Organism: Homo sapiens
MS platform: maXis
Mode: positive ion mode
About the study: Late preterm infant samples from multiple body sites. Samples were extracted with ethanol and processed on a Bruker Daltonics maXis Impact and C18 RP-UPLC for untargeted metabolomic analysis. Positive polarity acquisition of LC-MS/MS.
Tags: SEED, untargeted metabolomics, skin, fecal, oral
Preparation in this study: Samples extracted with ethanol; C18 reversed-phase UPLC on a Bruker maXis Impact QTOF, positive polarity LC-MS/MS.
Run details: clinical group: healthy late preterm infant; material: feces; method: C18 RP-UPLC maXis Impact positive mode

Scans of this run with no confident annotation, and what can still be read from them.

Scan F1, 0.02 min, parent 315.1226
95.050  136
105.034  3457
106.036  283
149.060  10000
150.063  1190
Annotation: Tentatively Diethylene glycol dibenzoate, O=C(OCCOCCOC(=O)c1ccccc1)c1ccccc1 (C18H18O5, [M+H]+).
Annotated peaks: 105.034: C7H5O+ | 149.060: C9H9O2+
Possible structures for C18H18O5 [M+H]+ (probability): Diethylene glycol dibenzoate, O=C(OCCOCCOC(=O)c1ccccc1)c1ccccc1 56% | something else 44%

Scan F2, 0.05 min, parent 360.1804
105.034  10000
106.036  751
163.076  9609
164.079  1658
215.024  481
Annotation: Tentatively Di(propylene glycol) dibenzoate, CC(COCC(C)OC(=O)c1ccccc1)OC(=O)c1ccccc1 (C20H22O5, [M+NH4]+). Likely class: Benzene and substituted derivatives.
Annotated peaks: 105.034: C7H5O+ | 163.076: C10H11O2+
Possible structures for C20H22O5 [M+NH4]+ (probability): Di(propylene glycol) dibenzoate, CC(COCC(C)OC(=O)c1ccccc1)OC(=O)c1ccccc1 63% | 2-(2-benzoyloxypropoxy)propyl benzoate, CC(COC(=O)c1ccccc1)OCC(C)OC(=O)c1ccccc1 14% | 2-(1-benzoyloxypropan-2-yloxy)propyl benzoate, CC(COC(=O)c1ccccc1)OC(C)COC(=O)c1ccccc1 6% | 3-(3-benzoyloxypropoxy)propyl benzoate, O=C(OCCCOCCCOC(=O)c1ccccc1)c1ccccc1 4% | something else 13%

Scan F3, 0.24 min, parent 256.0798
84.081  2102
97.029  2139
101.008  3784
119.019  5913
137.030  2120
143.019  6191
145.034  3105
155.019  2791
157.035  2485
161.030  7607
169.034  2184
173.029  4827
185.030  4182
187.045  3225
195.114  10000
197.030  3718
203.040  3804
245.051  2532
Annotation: Fragments with one fitting formula: 84.081 C5H10N+. No formula scored well. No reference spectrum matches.
